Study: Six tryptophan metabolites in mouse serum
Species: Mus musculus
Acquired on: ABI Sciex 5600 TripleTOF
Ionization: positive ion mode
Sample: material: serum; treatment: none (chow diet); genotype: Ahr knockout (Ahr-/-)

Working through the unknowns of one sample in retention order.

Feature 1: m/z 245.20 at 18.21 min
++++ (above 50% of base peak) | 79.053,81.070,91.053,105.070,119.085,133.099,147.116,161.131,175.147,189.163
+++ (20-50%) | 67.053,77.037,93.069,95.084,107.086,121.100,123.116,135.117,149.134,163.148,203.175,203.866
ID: Reads as inorganic or metal-containing ion. This scan alone may not settle the call. Estimated probability 0.78.

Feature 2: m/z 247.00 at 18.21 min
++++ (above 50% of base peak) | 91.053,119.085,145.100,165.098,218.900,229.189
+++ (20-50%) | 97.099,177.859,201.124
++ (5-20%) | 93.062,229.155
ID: Reads as inorganic or metal-containing ion. This scan alone may not settle the call. Estimated probability 0.78.

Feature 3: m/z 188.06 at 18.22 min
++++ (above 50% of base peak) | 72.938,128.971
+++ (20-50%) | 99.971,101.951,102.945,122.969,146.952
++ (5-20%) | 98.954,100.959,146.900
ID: Reads as inorganic or metal-containing ion. This scan alone may not settle the call. Estimated probability 0.78.

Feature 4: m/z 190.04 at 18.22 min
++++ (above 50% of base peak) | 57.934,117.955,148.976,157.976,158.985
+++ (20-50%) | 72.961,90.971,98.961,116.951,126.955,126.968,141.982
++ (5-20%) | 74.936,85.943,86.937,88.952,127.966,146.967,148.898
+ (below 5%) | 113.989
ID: Reads as inorganic or metal-containing ion. This scan alone may not settle the call. Estimated probability 0.78.

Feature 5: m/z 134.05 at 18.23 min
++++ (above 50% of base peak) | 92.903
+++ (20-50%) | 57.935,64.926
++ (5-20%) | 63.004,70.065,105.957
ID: Reads as inorganic or metal-containing ion. Estimated probability 0.80.

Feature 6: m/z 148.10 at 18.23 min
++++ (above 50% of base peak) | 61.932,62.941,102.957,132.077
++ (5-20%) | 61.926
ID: Reads as inorganic or metal-containing ion. This scan alone may not settle the call. Estimated probability 0.78.

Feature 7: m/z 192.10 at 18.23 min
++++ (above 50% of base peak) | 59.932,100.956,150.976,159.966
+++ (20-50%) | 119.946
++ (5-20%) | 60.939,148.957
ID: Reads as inorganic or metal-containing ion. This scan alone may not settle the call. Estimated probability 0.78.

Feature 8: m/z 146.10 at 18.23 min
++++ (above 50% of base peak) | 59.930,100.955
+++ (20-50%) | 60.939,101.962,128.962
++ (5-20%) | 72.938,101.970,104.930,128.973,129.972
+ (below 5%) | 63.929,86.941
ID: Reads as inorganic or metal-containing ion. Estimated probability 0.80.
